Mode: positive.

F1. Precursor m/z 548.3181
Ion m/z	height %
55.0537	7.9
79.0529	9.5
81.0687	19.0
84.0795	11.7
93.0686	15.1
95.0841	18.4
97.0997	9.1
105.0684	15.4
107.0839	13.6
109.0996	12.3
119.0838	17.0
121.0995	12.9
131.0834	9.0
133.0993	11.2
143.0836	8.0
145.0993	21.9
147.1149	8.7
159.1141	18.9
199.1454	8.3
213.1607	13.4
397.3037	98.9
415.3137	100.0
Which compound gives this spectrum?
Fragments with one fitting formula: 55.0537 C4H7+. Observed at 6.6 min.

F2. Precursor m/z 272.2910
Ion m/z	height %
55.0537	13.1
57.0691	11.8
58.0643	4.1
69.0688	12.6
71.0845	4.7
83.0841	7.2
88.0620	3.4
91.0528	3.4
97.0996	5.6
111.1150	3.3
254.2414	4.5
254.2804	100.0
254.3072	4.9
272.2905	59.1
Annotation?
Precursor loses H2O to 254.2804. Fragments with one fitting formula: 57.0691 C4H9+, 55.0537 C4H7+. Observed at 6.7 min.

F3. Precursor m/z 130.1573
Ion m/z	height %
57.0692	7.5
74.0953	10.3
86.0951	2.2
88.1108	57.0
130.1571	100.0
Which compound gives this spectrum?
Precursor loses C3H6 to 88.1108, C4H8 to 74.0953. Fragments with one fitting formula: 57.0692 C4H9+. Observed at 6.6 min.

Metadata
Sample origin: Mus musculus
Instrument: Q Exactive
Method: Q Exactive
Strain: C57BL/6J
Material: feces
Study: Hyperglycemic Gut Antibiotic Resilience
